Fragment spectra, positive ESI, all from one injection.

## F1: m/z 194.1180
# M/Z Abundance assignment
58.0656 19 C3H8N+ (loss of C8H8O2)
93.0707 5 C7H9+ (loss of C4H7NO2)
107.0859 3 C8H11+ (loss of C3H5NO2)
121.1026 3
135.0441 63 C8H7O2+ (loss of C3H9N)
136.0495 5
139.1132 4
149.0617 4
149.9634 4
167.1088 5
170.9748 4
194.1178 100 precursor
Interpretation: The ion is C11H16NO2+. This scan alone may not settle the call. Confidence 0.97. Retention time: 2.7 min.
Ranked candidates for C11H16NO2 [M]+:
(4-carboxyphenyl)methyl-trimethylazanium, C[N+](C)(C)Cc1ccc(C(=O)O)cc1, p=0.33
not listed, p=0.67

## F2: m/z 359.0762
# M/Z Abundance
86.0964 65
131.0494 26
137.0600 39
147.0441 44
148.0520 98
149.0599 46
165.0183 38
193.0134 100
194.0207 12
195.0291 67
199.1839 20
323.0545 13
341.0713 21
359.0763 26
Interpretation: Losses from the precursor: 2 H2O to 323.0545. By mass alone: 86.0964 C5H12N+. Commonly read as 86.0964 (leucine or isoleucine immonium), though other structures fit. Retention time: 2.7 min.

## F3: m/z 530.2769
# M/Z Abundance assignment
70.0654 42 C4H8N+
72.0810 57 C4H10N+
86.0965 100 C5H12N+
123.0443 54 C7H7O2+
126.0221 67 C2H8NO3S+
149.0598 45 C9H9O2+
211.1518 28 C13H23S+
305.2255 47 C23H29+
323.2425 78 C16H35O6+
333.2274 49 C17H33O6+ (loss of C9H11NO2S)
351.2301 69 C24H31O2+ (loss of C2H13NO6S)
369.2428 64 C24H33O3+ (loss of C2H11NO5S)
494.2564 53 C26H40NO6S+ (loss of 2 H2O)
512.2681 49 C26H42NO7S+ (loss of H2O)
Interpretation: Ion C26H44NO8S+, likely [M+H]+ of C26H43NO8S; structure open. Class: Steroids and steroid derivatives. Confidence 0.90. Retention time: 2.7 min.
Ranked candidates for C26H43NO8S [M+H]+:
CC(C=CC(=O)NCCS(=O)(=O)O)C1CCC2C3C(O)C(O)C4CC(O)CCC4(C)C3CC(O)C12C, p=0.16
CC(CCC(=O)NCCS(=O)(=O)O)C1CCC2C3C(O)CC4CC(O)CCC4(C)C3C(O)C(=O)C12C (in silico), p=0.05
not listed, p=0.79

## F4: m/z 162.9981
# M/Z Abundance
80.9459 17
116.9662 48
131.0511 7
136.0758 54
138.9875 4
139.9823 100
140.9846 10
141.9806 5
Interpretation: Reads as inorganic or metal-containing ion. Confidence 0.80. Retention time: 2.7 min.

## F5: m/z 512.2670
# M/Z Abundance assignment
70.0655 40 C4H8N+
72.0815 17 C4H10N+
86.0964 55 C5H12N+
120.0823 16
123.0455 25
126.0221 100 C2H8NO3S+
136.0771 9
149.0618 9
208.0670 20
209.1357 31 C13H21S+
315.2144 9 C21H31S+ (loss of C5H11NO7)
333.2214 38 C24H29O+ (loss of C2H13NO6S)
351.2306 36 C24H31O2+ (loss of C2H11NO5S)
476.2550 16
Interpretation: Ion C26H42NO7S+, likely [M+H]+ of C26H41NO7S; structure open. Class: Steroids and steroid derivatives. This scan alone may not settle the call. Confidence 0.71. Retention time: 2.7 min.
Ranked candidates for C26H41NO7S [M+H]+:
CC(CCC(=O)NCCS(=O)(=O)O)C1CCC2C3C(O)CC4=CC(=O)CCC4(C)C3CC(O)C12C (in silico), p=0.10
not listed, p=0.90

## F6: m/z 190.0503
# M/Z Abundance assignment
73.0649 16
101.0597 14
116.9663 12
139.9822 17
162.0549 100 C9H8NO2+ (loss of CO)
163.0583 12
167.9770 24
190.0500 77 precursor
Interpretation: Ion C10H8NO3+, likely [M+H]+ of C10H7NO3; structure open. This scan alone may not settle the call. Confidence 0.91. Retention time: 2.7 min.
Ranked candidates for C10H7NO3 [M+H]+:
Kynurenic acid, O=C(O)c1cc(=O)c2ccccc2[nH]1, p=0.44
8-hydroxy-2-quinolinecarboxylic acid, O=C(O)c1ccc2cccc(O)c2n1, p=0.10
7-hydroxyquinoline-2-carboxylic acid, O=C(O)c1ccc2ccc(O)cc2n1, p=0.03
not listed, p=0.43

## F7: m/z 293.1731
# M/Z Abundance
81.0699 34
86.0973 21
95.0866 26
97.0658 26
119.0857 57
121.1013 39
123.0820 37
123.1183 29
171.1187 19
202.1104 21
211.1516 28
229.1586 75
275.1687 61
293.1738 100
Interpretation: Losses from the precursor: CH2O2 + H2O to 229.1586, C3H9NO2 to 202.1104. By mass alone: 121.1013 C9H13+, 119.0857 C9H11+, 97.0658 C6H9O+, 86.0973 C5H12N+, 81.0699 C6H9+. Commonly read as 86.0973 (leucine or isoleucine immonium), though other structures fit. Retention time: 2.7 min.

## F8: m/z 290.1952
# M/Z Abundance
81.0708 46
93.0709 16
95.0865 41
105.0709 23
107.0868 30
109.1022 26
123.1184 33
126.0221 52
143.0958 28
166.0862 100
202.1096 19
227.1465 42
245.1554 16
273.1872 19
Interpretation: Tentative composition C14H28NO5+. This scan alone may not settle the call. Retention time: 2.8 min.

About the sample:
Source: Mus musculus
MS platform: Q-Exactive
Preparation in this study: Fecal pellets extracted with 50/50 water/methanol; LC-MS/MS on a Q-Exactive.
Time: collection 7
Setting: In chamber
Cage: 2
Dose: 8 weeks
Material: feces
Medium: high-fat diet
Treatment: intermittent hypoxia (IHH)
Latitude and longitude as deposited: 32.84 N, 117.26 W
Genotype: LDLR knockout
Extract: 50/50 water/methanol
Title: Mouse Fecal Metabolites
MassIVE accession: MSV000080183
